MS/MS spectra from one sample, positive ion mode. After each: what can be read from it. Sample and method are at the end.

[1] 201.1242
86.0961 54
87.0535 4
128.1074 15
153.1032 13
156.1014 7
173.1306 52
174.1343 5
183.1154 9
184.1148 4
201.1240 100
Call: C9H17N2O3+; most likely C9H16N2O3 as [M+H]+. No structure assigned. A better scan would help confirm this. Eluted at 0.7 min.
Structure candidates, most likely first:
12% Serylleucine, CC(C)CC(NC(=O)C(N)CO)C(=O)O as [M+H-H2O]+
8% CC(C)CC1N=C(O)C(CO)N=C1O as [M+H]+
80% none of these
Peaks:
m/z 201.1240 C9H17N2O3+ precursor
m/z 156.1014 C8H14NO2+ loss of CH3NO
m/z 153.1032 C8H13N2O+ loss of CH4O2
m/z 128.1074 C7H14NO+ loss of C2H3NO2
m/z 86.0961 C5H12N+ loss of C4H5NO3

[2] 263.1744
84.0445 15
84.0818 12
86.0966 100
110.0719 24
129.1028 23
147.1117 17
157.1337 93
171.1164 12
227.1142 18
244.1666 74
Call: By mass alone: 147.1117 C6H15N2O2+, 86.0966 C5H12N+, 84.0818 C5H10N+. Often a marker: 86.0966 (leucine or isoleucine immonium); isomers are possible. No confident formula. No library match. Eluted at 0.7 min.

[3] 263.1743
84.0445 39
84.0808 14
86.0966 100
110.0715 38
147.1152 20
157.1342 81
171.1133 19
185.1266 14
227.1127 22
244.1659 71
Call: Neutral losses: C6H6 to 185.1266. By mass alone: 86.0966 C5H12N+, 84.0808 C5H10N+. Often a marker: 86.0966 (leucine or isoleucine immonium); isomers are possible. No confident formula. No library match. Eluted at 0.7 min.

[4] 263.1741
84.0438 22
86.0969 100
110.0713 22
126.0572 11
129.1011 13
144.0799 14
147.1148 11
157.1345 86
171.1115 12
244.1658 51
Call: By mass alone: 86.0969 C5H12N+. Often a marker: 86.0969 (leucine or isoleucine immonium); isomers are possible. No confident formula. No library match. Eluted at 0.7 min.

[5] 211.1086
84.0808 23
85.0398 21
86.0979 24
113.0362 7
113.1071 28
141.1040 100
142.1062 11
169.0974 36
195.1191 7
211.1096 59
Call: Composition C10H15N2O3+; not identified further. Eluted at 0.7 min.
Structure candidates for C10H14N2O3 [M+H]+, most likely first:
15% 1-acetyl-3-(2-methylpropylidene)piperazine-2,5-dione, CC(=O)N1CC(=O)NC(=CC(C)C)C1=O
85% none of these
Peaks:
m/z 211.1096 C10H15N2O3+ precursor
m/z 169.0974 C8H13N2O2+ loss of C2H2O
m/z 113.1071 C6H13N2+ loss of C4H2O3
m/z 113.0362 C4H5N2O2+ loss of C6H10O
m/z 86.0979 C5H12N+ loss of C5H3NO3
m/z 85.0398 C3H5N2O+ loss of C7H10O2
m/z 84.0808 C5H10N+ loss of C5H5NO3

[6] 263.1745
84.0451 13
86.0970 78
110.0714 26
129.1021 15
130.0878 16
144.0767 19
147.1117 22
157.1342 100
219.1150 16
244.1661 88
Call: By mass alone: 147.1117 C6H15N2O2+, 130.0878 C6H12NO2+, 86.0970 C5H12N+, 84.0451 C4H6NO+. Often a marker: 86.0970 (leucine or isoleucine immonium); isomers are possible. No confident formula. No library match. Eluted at 0.7 min.

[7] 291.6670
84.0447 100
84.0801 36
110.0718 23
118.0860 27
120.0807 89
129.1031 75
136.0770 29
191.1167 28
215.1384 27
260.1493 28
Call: By mass alone: 84.0801 C5H10N+, 84.0447 C4H6NO+. Often a marker: 84.0801 (lysine or pipecolate immonium), 84.0447 (glutamate or glutamine fragment); isomers are possible. No confident formula. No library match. Eluted at 0.8 min.

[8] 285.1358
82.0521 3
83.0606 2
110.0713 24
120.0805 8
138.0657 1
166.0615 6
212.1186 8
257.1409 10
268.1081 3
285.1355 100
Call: Likely CYCLO(-HIS-PHE), O=C1NC(Cc2cnc[nH]2)C(=O)NC1Cc1ccccc1 or a close isomer (C15H16N4O2, [M+H]+). Class: Carboxylic acids and derivatives. Eluted at 0.8 min.
Structure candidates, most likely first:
70% CYCLO(-HIS-PHE), O=C1NC(Cc2cnc[nH]2)C(=O)NC1Cc1ccccc1 as [M+H]+
9% Phe-his, NC(Cc1ccccc1)C(=O)NC(Cc1cnc[nH]1)C(=O)O as [M+H-H2O]+
21% none of these
Peaks:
m/z 285.1355 C15H17N4O2+ precursor
m/z 268.1081 C15H14N3O2+ loss of NH3
m/z 257.1409 C14H17N4O+ loss of CO
m/z 212.1186 C13H14N3+ loss of C2H3NO2
m/z 166.0615 C7H8N3O2+ loss of C8H9N
m/z 138.0657 C6H8N3O+ loss of C9H9NO
m/z 120.0805 C8H10N+ loss of C7H7N3O2
m/z 110.0713 C5H8N3+ loss of C10H9NO2
m/z 83.0606 C4H7N2+

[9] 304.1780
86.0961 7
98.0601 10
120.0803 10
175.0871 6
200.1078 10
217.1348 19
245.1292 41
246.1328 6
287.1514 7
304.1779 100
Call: Likely N=C(N)NCCCC1NC(=O)C(Cc2ccccc2)NC1=O or a close isomer (C15H21N5O2, [M+H]+). Class: Carboxylic acids and derivatives. Eluted at 0.8 min.
Structure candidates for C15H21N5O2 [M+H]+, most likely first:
77% N=C(N)NCCCC1NC(=O)C(Cc2ccccc2)NC1=O
23% none of these
Peaks:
m/z 304.1779 C15H22N5O2+ precursor
m/z 287.1514 C15H19N4O2+ loss of NH3
m/z 245.1292 C14H17N2O2+ loss of CH5N3
m/z 217.1348 C13H17N2O+ loss of C2H5N3O
m/z 200.1078 C13H14NO+ loss of C2H8N4O
m/z 175.0871 C10H11N2O+ loss of C5H11N3O
m/z 120.0803 C8H10N+ loss of C7H12N4O2
m/z 98.0601 C5H8NO+
m/z 86.0961 C5H12N+

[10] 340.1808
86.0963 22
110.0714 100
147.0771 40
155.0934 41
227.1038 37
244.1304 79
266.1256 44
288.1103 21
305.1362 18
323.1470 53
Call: By mass alone: 86.0963 C5H12N+. Often a marker: 86.0963 (leucine or isoleucine immonium); isomers are possible. No confident formula. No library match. Eluted at 0.8 min.

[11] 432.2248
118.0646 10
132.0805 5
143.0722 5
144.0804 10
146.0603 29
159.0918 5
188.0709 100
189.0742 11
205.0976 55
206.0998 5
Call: [M+H]+ of C21H29N5O5; a weak lead is CC(C)CC(NC(=O)C(N)CC(N)=O)C(=O)NC(Cc1c[nH]c2ccccc12)C(=O)O or something close to it. Class: Polypeptides. Eluted at 0.9 min.
Structure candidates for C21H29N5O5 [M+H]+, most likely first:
23% CC(C)CC(NC(=O)C(N)CC(N)=O)C(=O)NC(Cc1c[nH]c2ccccc12)C(=O)O
7% CCC(C)C(NC(=O)C(N)CC(N)=O)C(=O)NC(Cc1c[nH]c2ccccc12)C(=O)O
70% none of these
Peaks:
m/z 205.0976 C11H13N2O2+
m/z 188.0709 C11H10NO2+
m/z 159.0918 C10H11N2+
m/z 146.0603 C9H8NO+
m/z 144.0804 C10H10N+
m/z 132.0805 C9H10N+
m/z 118.0646 C8H8N+

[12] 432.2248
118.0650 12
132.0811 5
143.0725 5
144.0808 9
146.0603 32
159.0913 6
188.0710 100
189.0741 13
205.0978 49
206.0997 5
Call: [M+H]+ of C21H29N5O5; a weak lead is CC(C)CC(NC(=O)C(N)CC(N)=O)C(=O)NC(Cc1c[nH]c2ccccc12)C(=O)O or something close to it. Class: Polypeptides. Eluted at 0.9 min.
Structure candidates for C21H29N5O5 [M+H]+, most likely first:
23% CC(C)CC(NC(=O)C(N)CC(N)=O)C(=O)NC(Cc1c[nH]c2ccccc12)C(=O)O
7% CCC(C)C(NC(=O)C(N)CC(N)=O)C(=O)NC(Cc1c[nH]c2ccccc12)C(=O)O
70% none of these
Peaks:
m/z 205.0978 C11H13N2O2+
m/z 188.0710 C11H10NO2+
m/z 159.0913 C10H11N2+
m/z 146.0603 C9H8NO+
m/z 144.0808 C10H10N+
m/z 132.0811 C9H10N+
m/z 118.0650 C8H8N+

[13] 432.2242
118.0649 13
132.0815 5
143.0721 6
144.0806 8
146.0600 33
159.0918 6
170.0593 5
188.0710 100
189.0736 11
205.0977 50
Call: [M+H]+ of C21H29N5O5; a weak lead is CC(C)CC(NC(=O)C(N)CC(N)=O)C(=O)NC(Cc1c[nH]c2ccccc12)C(=O)O or something close to it. Class: Polypeptides. Eluted at 0.9 min.
Structure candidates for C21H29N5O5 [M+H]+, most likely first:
23% CC(C)CC(NC(=O)C(N)CC(N)=O)C(=O)NC(Cc1c[nH]c2ccccc12)C(=O)O
7% CCC(C)C(NC(=O)C(N)CC(N)=O)C(=O)NC(Cc1c[nH]c2ccccc12)C(=O)O
70% none of these
Peaks:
m/z 205.0977 C11H13N2O2+
m/z 188.0710 C11H10NO2+
m/z 170.0593 C11H8NO+
m/z 159.0918 C10H11N2+
m/z 146.0600 C9H8NO+
m/z 144.0806 C10H10N+
m/z 132.0815 C9H10N+
m/z 118.0649 C8H8N+

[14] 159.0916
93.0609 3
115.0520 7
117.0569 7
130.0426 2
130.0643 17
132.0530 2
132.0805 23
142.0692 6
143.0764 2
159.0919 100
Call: C10H11N2+; most likely C10H10N2 as [M+H]+. No structure assigned. Class: Indoles and derivatives. A better scan would help confirm this. Eluted at 0.9 min.
Structure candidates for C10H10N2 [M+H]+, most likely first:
35% 1,2,3,4-tetrahydropyrrolo[2,3-b]indole, c1ccc2c3c([nH]c2c1)NCC3
9% 3-(aziridin-2-yl)-1H-indole, c1ccc2c(C3CN3)c[nH]c2c1
6% 2-(1H-indol-3-yl)ethanimine, N=CCc1c[nH]c2ccccc12
50% none of these
Peaks:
m/z 159.0919 C10H11N2+ precursor
m/z 132.0805 C9H10N+ loss of HCN
m/z 130.0643 C9H8N+ loss of CH3N

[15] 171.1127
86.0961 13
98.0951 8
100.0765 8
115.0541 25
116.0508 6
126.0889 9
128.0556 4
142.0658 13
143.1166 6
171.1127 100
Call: Composition C8H15N2O2+; not identified further. A better scan would help confirm this. Eluted at 0.9 min.

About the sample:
Species named by the depositors: Escherichia coli
MS platform: maXis 4G
Run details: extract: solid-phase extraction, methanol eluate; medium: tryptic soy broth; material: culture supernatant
Dataset: AMG Bloom Attack
MassIVE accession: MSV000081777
